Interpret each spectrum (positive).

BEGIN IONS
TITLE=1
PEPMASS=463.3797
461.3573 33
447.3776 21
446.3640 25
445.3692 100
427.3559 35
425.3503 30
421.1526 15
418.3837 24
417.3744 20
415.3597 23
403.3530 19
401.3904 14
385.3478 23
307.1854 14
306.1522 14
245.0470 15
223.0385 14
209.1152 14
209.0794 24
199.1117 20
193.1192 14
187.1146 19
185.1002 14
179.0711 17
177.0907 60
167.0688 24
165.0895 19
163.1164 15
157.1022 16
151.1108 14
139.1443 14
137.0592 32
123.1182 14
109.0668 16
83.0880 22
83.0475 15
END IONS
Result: Best ion formula, uncertain: C29H51O4+. It comes off at 10.4 min.

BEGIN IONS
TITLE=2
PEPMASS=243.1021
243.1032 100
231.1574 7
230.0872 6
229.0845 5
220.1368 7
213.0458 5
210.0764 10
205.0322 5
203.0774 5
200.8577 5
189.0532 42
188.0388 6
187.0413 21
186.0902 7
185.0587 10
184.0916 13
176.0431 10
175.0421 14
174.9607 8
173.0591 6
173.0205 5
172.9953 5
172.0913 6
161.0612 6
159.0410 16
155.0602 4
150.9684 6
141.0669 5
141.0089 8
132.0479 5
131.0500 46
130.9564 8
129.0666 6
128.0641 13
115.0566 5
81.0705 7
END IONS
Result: The ion is C15H15O3+. It comes off at 10.5 min.

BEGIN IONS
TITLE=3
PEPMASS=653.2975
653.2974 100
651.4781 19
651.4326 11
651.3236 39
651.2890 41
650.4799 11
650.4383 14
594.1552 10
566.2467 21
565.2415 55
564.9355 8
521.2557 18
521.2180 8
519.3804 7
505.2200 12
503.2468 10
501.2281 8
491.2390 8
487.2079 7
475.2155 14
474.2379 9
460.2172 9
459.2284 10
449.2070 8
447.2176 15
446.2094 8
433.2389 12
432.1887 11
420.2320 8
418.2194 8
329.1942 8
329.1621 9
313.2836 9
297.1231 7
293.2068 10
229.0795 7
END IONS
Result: Best ion formula, uncertain: C37H41N4O7+. This ion alone may not settle the call. It comes off at 10.3 min.

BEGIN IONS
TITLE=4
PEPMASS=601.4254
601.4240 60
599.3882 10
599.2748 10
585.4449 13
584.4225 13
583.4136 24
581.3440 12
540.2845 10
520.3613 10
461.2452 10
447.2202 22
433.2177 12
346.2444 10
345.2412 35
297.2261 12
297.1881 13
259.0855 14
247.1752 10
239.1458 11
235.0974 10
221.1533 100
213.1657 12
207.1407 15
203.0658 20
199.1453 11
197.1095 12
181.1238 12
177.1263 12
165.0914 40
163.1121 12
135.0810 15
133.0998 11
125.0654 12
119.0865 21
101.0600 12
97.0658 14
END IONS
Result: Best ion formula, uncertain: C40H57O4+. It comes off at 10.4 min.

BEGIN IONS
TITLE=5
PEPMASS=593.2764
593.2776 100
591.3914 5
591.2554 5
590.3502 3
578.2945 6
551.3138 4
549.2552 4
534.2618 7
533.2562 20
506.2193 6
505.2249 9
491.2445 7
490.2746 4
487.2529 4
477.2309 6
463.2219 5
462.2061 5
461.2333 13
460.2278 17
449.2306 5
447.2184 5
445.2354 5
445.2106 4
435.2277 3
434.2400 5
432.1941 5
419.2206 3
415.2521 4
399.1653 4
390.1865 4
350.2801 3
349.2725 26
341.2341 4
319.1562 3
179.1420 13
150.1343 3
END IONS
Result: Best ion formula, uncertain: C35H37N4O5+. Likely class: Tetrapyrroles and derivatives. Confidence 0.59. It comes off at 10.3 min.
Assigned peaks: 179.1420: C10H17N3+• | 319.1562: C19H19N4O+ | 341.2341: C20H29N4O+ | 390.1865: C28H24NO+ | 399.1653: C20H23N4O5+ | 415.2521: C28H33NO2+• | 419.2206: C25H29N3O3+• | 435.2277: C26H31N2O4+ | 445.2354: C27H31N3O3+• | 447.2184: C29H27N4O+ | 449.2306: C26H31N3O4+• | 460.2278: C32H30NO2+ | 462.2061: C31H28NO3+ | 463.2219: C27H31N2O5+ | 477.2309: C32H31NO3+• | 490.2746: C34H36NO2+ | 491.2445: C31H31N4O2+ | 505.2249: C31H29N4O3+ (loss of C4H8O2) | 506.2193: C32H30N2O4+• | 533.2562: C33H33N4O3+ (loss of C2H4O2) | 593.2776: precursor

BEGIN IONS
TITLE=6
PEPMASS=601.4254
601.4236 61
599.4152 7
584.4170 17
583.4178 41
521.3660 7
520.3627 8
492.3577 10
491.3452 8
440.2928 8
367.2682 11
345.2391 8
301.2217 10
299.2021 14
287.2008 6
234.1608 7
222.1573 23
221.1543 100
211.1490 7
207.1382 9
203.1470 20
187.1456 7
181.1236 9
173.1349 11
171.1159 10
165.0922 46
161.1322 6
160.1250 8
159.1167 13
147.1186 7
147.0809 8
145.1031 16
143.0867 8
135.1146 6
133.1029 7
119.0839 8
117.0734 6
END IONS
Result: The ion is C40H57O4+. This scan alone may not settle the call. It comes off at 10.4 min.

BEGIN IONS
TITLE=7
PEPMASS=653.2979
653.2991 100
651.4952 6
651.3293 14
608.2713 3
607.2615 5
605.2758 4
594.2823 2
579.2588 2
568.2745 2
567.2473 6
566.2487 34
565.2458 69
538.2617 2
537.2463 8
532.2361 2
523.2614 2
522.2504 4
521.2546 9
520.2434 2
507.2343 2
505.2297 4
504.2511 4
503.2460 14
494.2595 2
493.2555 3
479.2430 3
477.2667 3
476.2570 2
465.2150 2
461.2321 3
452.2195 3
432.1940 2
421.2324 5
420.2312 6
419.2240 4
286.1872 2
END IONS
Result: Best ion formula, uncertain: C37H41N4O7+. This ion alone may not settle the call. Confidence 0.56. It comes off at 10.3 min.
Assigned peaks: 419.2240: C28H27N4+ | 421.2324: C22H33N2O6+ | 452.2195: C25H30N3O5+ | 461.2321: C29H33O5+ | 521.2546: C32H33N4O3+ | 522.2504: C30H36NO7+ | 537.2463: C29H35N3O7+• | 565.2458: C33H33N4O5+ (loss of C4H8O2) | 605.2758: C36H37N4O5+ (loss of CH4O2) | 653.2991: precursor

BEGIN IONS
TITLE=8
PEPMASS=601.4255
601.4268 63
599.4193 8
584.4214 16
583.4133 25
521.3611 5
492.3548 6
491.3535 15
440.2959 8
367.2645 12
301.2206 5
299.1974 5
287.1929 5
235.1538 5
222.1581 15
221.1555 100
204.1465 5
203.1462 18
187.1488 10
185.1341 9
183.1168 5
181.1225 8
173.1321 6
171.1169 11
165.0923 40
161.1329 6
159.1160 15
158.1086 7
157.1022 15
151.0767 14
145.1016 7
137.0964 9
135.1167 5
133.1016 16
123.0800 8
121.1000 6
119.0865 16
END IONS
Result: The ion is C40H57O4+. This scan alone may not settle the call. It comes off at 10.3 min.

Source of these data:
Organism: Citrus sinensis
Instrument: maXis 4G
Preparation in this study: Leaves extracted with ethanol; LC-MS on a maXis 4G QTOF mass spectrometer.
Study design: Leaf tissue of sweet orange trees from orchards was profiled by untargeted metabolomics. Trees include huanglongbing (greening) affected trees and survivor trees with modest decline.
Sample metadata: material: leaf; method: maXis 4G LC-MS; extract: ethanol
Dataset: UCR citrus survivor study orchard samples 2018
Tags: citrus, greening, HLB, leaf, orchard, florida
Accession: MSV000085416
